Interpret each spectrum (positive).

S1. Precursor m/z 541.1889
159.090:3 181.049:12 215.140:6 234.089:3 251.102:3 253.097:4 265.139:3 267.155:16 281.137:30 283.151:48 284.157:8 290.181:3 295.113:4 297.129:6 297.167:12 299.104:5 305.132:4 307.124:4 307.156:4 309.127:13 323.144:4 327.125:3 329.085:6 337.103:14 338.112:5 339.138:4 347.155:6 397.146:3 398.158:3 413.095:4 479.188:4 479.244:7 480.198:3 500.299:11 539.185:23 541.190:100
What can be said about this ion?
Ion C23H34NaO13+, likely [M+Na]+ of C23H34O13; structure open. This ion alone may not settle the call. Estimated probability 0.88. Eluted at 149 s.
Peak assignments: 541.190: C23H34NaO13+ precursor; 479.188: C22H32NaO10+ loss of CH2O3; 347.155: C12H27O11+; 339.138: C15H24NaO7+; 337.103: C20H17O5+; 327.125: C12H23O10+; 309.127: C14H22NaO6+; 307.156: C17H23O5+; 305.132: C15H22NaO5+; 267.155: C13H24NaO4+; 265.139: C13H22NaO4+; 251.102: C15H16NaO2+; 215.140: C13H20NaO+; 181.049: C9H9O4+

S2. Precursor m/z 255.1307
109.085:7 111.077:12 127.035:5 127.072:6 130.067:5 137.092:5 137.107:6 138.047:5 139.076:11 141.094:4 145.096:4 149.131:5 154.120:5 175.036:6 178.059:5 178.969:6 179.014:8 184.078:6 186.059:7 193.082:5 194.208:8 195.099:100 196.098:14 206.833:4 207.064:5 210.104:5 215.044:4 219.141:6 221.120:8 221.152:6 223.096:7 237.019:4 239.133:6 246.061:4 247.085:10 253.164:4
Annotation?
Tentative composition C12H19N2O4+. May be an in-source fragment. Estimated probability 0.57. Eluted at 150 s.
Peak assignments: 195.099: C11H15O3+ loss of CH4N2O; 149.131: C11H17+; 139.076: C8H11O2+; 137.107: C8H13N2+; 137.092: C4H13N2O3+

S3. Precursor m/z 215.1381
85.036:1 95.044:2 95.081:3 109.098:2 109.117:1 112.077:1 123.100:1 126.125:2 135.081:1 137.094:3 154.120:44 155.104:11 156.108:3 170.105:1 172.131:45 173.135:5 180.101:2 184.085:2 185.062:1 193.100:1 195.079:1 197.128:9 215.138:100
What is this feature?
Composition C10H19N2O3+; not identified further. A better scan would help confirm this. Eluted at 150 s.

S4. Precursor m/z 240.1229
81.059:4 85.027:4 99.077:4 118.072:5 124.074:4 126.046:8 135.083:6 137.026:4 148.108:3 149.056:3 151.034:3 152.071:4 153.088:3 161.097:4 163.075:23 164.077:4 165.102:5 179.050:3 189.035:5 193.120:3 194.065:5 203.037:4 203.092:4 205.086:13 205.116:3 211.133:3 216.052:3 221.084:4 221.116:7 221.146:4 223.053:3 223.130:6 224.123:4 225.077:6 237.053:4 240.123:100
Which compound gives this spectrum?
Tentative composition C12H18NO4+. Eluted at 147 s.

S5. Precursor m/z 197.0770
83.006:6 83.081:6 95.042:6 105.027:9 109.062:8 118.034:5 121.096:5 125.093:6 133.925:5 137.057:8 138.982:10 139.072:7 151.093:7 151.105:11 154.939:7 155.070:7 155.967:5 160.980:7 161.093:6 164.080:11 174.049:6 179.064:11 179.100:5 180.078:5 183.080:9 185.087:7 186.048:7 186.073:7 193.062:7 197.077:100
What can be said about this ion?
Composition C8H14NaO4+; not identified further. This ion alone may not settle the call. Eluted at 154 s.

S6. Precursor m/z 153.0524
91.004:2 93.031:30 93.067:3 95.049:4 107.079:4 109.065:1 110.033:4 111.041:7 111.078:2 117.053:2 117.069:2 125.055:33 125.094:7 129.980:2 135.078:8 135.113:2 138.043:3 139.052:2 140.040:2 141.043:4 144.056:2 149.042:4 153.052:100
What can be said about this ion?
Tentative composition C6H10NaO3+. Estimated probability 0.52. Eluted at 147 s.
Peak assignments: 153.052: C6H10NaO3+ precursor; 125.055: C5H10NaO2+ loss of CO; 117.053: C5H9O3+ loss of CHNa; 111.041: C4H8NaO2+ loss of C2H2O; 95.049: C6H7O+ loss of H3NaO2; 93.031: C4H6NaO+ loss of C2H4O2

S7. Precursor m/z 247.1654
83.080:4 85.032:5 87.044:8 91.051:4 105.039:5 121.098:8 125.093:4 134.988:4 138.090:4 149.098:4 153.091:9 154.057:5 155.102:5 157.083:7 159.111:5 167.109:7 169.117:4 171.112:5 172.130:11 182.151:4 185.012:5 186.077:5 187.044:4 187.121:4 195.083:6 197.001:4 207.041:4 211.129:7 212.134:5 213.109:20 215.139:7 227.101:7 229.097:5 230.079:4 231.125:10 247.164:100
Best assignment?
Neutral losses: CH4O to 215.139, C6H6 to 169.117. Fragments with one fitting formula: 87.044 C4H7O2+. Formula: undetermined. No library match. Eluted at 151 s.

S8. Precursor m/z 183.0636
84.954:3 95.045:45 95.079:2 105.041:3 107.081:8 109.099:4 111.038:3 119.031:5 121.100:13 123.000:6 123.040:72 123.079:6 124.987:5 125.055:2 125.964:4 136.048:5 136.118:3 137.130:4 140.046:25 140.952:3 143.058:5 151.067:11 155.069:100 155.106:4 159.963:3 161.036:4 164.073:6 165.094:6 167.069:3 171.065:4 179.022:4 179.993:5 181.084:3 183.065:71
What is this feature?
Composition C9H11O4+; not identified further. A better scan would help confirm this. Eluted at 154 s.

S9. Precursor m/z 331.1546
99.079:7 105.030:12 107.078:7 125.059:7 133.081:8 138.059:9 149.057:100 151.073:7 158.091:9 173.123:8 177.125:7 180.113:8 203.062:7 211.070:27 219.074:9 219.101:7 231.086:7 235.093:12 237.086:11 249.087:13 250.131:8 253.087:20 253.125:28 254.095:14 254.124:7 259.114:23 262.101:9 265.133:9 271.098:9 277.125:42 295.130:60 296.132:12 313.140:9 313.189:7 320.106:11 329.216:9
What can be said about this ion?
Tentative composition C19H23O5+. A better scan would help confirm this. Some main peaks are unassigned, so the spectrum may be mixed. Eluted at 154 s.

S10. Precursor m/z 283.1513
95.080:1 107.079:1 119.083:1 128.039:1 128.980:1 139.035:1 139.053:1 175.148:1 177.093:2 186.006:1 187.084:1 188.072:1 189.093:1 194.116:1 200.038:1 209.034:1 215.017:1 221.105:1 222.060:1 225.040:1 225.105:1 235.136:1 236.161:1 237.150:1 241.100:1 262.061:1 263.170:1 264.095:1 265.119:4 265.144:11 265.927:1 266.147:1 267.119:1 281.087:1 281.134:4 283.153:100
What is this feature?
Tentative composition C15H23O5+. A better scan would help confirm this. Eluted at 147 s.

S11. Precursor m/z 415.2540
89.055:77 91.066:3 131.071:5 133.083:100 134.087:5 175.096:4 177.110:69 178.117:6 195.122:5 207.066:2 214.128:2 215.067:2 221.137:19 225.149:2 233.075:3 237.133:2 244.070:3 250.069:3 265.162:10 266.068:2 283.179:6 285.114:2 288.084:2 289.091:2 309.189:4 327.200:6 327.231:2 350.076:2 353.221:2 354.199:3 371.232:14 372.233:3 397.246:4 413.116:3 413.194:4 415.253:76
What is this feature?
Composition C18H39O10+; not identified further. A better scan would help confirm this. Some main peaks are unassigned, so the spectrum may be mixed. Eluted at 148 s.

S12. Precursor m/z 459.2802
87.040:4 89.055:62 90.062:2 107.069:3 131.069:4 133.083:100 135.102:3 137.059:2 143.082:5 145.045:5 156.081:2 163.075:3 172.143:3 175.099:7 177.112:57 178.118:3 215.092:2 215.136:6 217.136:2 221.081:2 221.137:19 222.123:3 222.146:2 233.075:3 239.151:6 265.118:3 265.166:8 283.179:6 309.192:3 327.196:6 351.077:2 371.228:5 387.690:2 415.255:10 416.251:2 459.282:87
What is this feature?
Composition C20H43O11+; not identified further. A better scan would help confirm this. Eluted at 151 s.

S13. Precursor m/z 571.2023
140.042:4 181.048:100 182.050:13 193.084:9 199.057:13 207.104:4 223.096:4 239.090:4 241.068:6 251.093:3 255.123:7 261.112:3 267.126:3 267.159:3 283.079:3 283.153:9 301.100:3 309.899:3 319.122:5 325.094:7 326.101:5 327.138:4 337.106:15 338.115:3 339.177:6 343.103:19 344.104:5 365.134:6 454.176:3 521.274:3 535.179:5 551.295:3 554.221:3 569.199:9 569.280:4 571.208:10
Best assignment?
Ion C26H35O14+, likely [M+H]+ of C26H34O14; structure open. A better scan would help confirm this. Estimated probability 0.91. Eluted at 150 s.
Peak assignments: 535.179: C26H31O12+ loss of 2 H2O; 343.103: C15H19O9+; 339.177: C18H27O6+; 319.122: C10H23O11+; 283.153: C15H23O5+; 255.123: C13H19O5+; 241.068: C11H13O6+; 199.057: C9H11O5+; 193.084: C11H13O3+; 181.048: C9H9O4+

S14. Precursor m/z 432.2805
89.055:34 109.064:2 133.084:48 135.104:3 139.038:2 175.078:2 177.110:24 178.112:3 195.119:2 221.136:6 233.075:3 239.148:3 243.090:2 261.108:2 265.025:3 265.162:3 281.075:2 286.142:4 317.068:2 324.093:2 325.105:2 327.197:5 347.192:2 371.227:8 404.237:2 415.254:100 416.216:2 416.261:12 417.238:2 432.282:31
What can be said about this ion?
[M+NH4]+ of C18H38O10, probably Nonaethylene glycol, OCCOCCOCCOCCOCCOCCOCCOCCOCCO. Estimated probability 0.84. Eluted at 148 s.
Ranked candidates for C18H38O10 [M+NH4]+: Nonaethylene glycol, OCCOCCOCCOCCOCCOCCOCCOCCOCCO 0.84; other 0.16
Peak assignments: 432.282: C18H42NO10+ precursor; 415.254: C18H39O10+ loss of NH3; 371.227: C16H35O9+ loss of C2H7NO; 327.197: C14H31O8+; 221.136: C10H21O5+; 177.110: C8H17O4+; 133.084: C6H13O3+

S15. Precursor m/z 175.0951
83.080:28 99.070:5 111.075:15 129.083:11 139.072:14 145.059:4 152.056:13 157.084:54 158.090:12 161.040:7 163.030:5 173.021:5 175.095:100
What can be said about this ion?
Ion C8H15O4+, likely [M+H]+ of C8H14O4; structure open. Eluted at 153 s.

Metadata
Sample origin: Homo sapiens
Instrument: maXis
Clinical group: healthy
Material: skin
Dataset: DrugMetabolism
Keywords: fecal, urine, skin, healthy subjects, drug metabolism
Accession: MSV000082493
